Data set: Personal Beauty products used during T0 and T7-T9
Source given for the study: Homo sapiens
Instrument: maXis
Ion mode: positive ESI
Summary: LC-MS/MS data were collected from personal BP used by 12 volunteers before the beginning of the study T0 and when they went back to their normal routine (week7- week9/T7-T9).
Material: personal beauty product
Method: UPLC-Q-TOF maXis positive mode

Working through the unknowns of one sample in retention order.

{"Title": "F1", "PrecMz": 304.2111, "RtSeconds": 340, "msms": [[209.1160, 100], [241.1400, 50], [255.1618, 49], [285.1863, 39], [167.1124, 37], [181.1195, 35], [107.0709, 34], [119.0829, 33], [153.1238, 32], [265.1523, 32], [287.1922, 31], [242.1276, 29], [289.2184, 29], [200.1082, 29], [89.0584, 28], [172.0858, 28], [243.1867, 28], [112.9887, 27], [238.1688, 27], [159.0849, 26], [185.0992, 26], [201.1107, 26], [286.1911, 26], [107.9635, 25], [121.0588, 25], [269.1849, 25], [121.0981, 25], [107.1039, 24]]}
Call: Ion formula probably C15H30NO5+. A better scan would help confirm this. Much of the strong signal is not assigned to this ion.

{"Title": "F2", "PrecMz": 489.3171, "RtSeconds": 345, "msms": [[263.1602, 100, "C14H24NaO3+"], [249.1460, 59], [264.1646, 20], [271.1684, 11, "C16H24NaO2+"], [157.0852, 11, "C8H13O3+"], [241.1850, 9], [108.0937, 9], [250.1493, 8], [325.0301, 8], [363.1995, 8], [254.1185, 8], [262.1551, 8], [272.0268, 8], [229.1167, 8], [247.1521, 8, "C12H23O5+"], [330.1864, 8], [249.0657, 8], [268.3244, 7], [378.3656, 7], [274.1598, 7], [359.7147, 7], [248.1692, 7], [255.1389, 7, "C17H19O2+"], [209.1195, 7], [251.0903, 7], [261.1264, 7], [299.0898, 7], [359.2134, 7]]}
Call: Ion formula probably C27H46NaO6+. Another ion of the same compound would help confirm this. Estimated probability 0.55.

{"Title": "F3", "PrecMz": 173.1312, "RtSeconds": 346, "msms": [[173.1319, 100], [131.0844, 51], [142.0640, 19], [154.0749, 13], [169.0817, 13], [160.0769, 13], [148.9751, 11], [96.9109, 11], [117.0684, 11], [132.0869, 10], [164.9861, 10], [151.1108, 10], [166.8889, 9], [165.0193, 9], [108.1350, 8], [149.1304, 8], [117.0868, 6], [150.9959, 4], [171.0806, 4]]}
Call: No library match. Formula: undetermined. Losses from the precursor: C3H6 to 131.0844, C4H8 to 117.0684.
